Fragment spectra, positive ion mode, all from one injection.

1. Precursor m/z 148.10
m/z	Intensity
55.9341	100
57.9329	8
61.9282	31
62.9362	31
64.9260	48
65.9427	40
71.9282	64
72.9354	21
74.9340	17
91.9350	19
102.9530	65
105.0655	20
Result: Reads as inorganic or metal-containing ion. This scan alone may not settle the call. Estimated probability 0.78. RT 19.5 min.

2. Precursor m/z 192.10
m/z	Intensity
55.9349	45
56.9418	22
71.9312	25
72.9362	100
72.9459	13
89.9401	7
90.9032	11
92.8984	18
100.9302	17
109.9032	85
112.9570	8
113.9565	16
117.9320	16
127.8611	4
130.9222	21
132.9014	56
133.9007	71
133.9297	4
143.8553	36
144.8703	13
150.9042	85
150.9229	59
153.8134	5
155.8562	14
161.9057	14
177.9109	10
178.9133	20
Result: Reads as inorganic or metal-containing ion. Estimated probability 0.80. RT 19.5 min.

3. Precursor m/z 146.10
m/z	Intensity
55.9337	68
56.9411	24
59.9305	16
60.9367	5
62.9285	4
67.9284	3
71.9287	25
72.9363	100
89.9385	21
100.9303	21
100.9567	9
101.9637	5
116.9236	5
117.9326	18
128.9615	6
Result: Reads as inorganic or metal-containing ion. Estimated probability 0.80. RT 19.5 min.

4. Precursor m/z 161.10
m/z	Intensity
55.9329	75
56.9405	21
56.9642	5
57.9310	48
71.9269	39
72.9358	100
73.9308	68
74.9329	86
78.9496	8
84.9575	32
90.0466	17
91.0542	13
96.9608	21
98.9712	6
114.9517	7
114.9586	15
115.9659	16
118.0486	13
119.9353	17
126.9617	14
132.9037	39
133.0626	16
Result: Reads as inorganic or metal-containing ion. Estimated probability 0.80. RT 19.5 min.

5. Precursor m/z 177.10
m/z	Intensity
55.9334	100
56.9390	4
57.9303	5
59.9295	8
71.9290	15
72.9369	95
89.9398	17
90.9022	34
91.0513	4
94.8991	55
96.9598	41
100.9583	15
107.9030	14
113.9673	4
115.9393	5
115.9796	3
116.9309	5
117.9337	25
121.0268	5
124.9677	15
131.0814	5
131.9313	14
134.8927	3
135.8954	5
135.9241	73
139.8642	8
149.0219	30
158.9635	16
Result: Reads as inorganic or metal-containing ion. This scan alone may not settle the call. Estimated probability 0.78. RT 19.5 min.

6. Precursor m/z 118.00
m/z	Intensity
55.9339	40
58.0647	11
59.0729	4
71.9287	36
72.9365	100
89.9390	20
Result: Reads as inorganic or metal-containing ion. Estimated probability 0.80. RT 19.5 min.

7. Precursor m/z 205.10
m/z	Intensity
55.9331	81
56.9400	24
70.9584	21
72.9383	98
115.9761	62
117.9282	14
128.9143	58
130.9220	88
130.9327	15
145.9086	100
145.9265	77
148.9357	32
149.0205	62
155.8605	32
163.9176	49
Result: Reads as inorganic or metal-containing ion. This scan alone may not settle the call. Estimated probability 0.78. RT 19.5 min.

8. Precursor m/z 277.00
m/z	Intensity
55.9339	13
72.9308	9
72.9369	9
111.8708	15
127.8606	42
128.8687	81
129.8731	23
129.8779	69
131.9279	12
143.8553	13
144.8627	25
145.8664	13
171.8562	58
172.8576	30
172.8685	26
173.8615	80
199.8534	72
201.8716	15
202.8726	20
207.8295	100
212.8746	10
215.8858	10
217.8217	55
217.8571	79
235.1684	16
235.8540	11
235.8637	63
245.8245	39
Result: Reads as inorganic or metal-containing ion. This scan alone may not settle the call. Estimated probability 0.78. RT 19.5 min.

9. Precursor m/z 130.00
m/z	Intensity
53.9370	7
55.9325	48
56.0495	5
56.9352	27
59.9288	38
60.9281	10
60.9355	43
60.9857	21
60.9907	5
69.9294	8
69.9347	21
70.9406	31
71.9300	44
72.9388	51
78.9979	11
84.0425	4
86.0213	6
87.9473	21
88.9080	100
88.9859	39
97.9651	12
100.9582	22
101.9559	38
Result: Reads as inorganic or metal-containing ion. Estimated probability 0.80. RT 19.5 min.

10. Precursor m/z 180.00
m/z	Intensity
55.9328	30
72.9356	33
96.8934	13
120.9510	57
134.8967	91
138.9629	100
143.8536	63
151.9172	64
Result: Reads as inorganic or metal-containing ion. This scan alone may not settle the call. Estimated probability 0.78. RT 19.5 min.

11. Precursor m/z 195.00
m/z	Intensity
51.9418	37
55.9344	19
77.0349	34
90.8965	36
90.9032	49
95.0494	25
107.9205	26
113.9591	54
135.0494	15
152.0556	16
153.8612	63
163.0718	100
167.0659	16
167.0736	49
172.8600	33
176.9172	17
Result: Reads as inorganic or metal-containing ion. This scan alone may not settle the call. Estimated probability 0.78. RT 19.5 min.

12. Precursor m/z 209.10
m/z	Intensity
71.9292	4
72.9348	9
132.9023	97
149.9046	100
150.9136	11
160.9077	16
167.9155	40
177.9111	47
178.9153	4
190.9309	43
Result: Reads as inorganic or metal-containing ion. Estimated probability 0.80. RT 19.5 min.

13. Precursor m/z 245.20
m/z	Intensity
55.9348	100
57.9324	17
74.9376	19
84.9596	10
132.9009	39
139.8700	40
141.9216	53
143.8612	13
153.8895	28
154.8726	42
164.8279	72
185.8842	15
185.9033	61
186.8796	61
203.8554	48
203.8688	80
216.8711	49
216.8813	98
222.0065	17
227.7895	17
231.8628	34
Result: Reads as inorganic or metal-containing ion. This scan alone may not settle the call. Estimated probability 0.78. RT 19.5 min.

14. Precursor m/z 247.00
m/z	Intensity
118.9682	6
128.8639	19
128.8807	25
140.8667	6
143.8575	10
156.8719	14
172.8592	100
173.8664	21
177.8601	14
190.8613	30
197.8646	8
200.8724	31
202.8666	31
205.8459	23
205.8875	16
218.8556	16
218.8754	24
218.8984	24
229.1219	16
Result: Reads as inorganic or metal-containing ion. This scan alone may not settle the call. Estimated probability 0.78. RT 19.5 min.

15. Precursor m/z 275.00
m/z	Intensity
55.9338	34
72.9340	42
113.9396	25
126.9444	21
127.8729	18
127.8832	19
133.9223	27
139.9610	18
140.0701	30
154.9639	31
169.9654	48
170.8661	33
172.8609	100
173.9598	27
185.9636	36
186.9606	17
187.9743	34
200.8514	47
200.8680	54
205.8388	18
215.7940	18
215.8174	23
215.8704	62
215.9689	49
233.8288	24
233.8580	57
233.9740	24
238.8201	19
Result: Reads as inorganic or metal-containing ion. This scan alone may not settle the call. Estimated probability 0.78. RT 19.6 min.

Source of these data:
Organism: Mus musculus
MS platform: ABI Sciex 5600 TripleTOF
Material: serum
Treatment: none (chow diet)
Genotype: wild type
Sample: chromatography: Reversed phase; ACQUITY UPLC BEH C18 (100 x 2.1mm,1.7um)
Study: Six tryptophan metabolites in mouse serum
